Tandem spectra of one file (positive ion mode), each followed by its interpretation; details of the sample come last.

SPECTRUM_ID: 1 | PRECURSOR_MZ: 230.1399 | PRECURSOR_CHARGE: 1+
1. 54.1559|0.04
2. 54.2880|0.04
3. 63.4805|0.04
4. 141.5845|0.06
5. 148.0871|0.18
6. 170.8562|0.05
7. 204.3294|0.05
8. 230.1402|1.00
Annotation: Composition C12H16N5+; not identified further. This scan alone may not settle the call. Retention 703 s.

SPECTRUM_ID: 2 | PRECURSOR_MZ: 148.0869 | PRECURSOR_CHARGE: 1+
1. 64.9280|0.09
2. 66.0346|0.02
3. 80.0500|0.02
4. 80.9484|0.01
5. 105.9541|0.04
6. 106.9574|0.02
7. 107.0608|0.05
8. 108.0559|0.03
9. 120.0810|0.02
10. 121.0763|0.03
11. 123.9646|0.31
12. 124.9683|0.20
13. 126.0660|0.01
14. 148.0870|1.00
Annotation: Best ion formula, uncertain: C8H10N3+. Retention 706 s.

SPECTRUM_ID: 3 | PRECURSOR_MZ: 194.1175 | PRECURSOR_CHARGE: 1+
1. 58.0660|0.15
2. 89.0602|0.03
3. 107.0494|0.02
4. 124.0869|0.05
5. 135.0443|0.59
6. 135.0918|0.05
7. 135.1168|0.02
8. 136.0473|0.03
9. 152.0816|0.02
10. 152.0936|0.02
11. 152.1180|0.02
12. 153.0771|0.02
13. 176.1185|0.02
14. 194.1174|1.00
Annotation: C11H16NO2+; most likely C11H15NO2 as [M+H]+. No structure assigned. This scan alone may not settle the call. Estimated probability 0.84. Retention 706 s.
Peak formulas, by exact mass: 58.0660: C3H8N+ (C8H8O2 lost); 107.0494: C7H7O+ (C4H9NO lost); 135.0443: C8H7O2+ (C3H9N lost); 194.1174: C11H16NO2+ (precursor)

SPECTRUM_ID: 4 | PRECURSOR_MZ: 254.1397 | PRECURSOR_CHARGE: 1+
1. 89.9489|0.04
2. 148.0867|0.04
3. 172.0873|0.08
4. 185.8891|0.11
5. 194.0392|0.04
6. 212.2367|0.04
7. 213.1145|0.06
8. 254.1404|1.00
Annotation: Composition C14H16N5+; not identified further. This scan alone may not settle the call. Retention 707 s.

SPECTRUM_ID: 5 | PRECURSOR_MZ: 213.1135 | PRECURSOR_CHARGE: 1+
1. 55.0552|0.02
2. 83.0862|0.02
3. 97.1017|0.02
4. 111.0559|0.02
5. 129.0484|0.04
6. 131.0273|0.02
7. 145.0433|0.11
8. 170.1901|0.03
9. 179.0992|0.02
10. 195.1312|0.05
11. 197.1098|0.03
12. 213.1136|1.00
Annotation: Composition C12H13N4+; not identified further. Another ion of the same compound would help confirm this. Retention 707 s.

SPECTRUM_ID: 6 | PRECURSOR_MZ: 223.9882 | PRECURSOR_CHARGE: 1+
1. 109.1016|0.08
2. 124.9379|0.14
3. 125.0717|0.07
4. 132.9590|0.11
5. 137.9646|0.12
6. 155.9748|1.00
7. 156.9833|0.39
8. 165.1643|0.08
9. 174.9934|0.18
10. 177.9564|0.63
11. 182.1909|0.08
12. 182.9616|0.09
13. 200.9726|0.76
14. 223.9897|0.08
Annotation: Likely inorganic or metal-containing ion. Estimated probability 0.80. Retention 707 s.

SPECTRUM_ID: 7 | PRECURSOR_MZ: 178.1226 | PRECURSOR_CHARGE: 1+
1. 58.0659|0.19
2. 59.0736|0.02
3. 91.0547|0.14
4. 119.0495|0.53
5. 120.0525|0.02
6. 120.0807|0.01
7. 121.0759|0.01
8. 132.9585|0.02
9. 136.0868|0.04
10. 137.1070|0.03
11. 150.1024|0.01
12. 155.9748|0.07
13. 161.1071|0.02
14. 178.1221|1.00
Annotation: C11H16NO+; most likely C11H16NO as [M]+. No structure assigned. Estimated probability 0.87. Retention 708 s.
Structure candidates for C11H16NO [M]+, most likely first: 15% trimethyl(phenacyl)azanium, C[N+](C)(C)CC(=O)c1ccccc1; 13% (2-formylphenyl)methyl-trimethylazanium, C[N+](C)(C)Cc1ccccc1C=O; 4% (4-formylphenyl)methyl-trimethylazanium, C[N+](C)(C)Cc1ccc(C=O)cc1; 68% other
Peak formulas, by exact mass: 58.0659: C3H8N+ (C8H8O lost); 91.0547: C7H7+ (C4H9NO lost); 119.0495: C8H7O+ (C3H9N lost); 178.1221: C11H16NO+ (precursor)

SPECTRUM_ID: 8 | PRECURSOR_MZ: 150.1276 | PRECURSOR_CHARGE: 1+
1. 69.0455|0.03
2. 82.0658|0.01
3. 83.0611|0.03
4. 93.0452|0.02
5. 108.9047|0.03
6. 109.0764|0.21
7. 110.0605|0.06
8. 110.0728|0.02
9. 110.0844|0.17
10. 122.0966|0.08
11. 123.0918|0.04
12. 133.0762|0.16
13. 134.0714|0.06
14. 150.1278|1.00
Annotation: Composition C10H16N+; not identified further. Retention 708 s.

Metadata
Source: Rattus norvegicus
MS platform: Q Exactive
Run details: latitude and longitude as deposited: 42.06 N, 87.67 W; material: feces; time: time point 4; strain: Sprague Dawley; treatment: prebiotic diet (GOS and polydextrose); method: C18 reverse phase, positive mode, Q Exactive; extract: methanol-water methanol-water (1:1); sleep: ad libitum
Dataset: ONR Primary - Stool and Plasma
Accession: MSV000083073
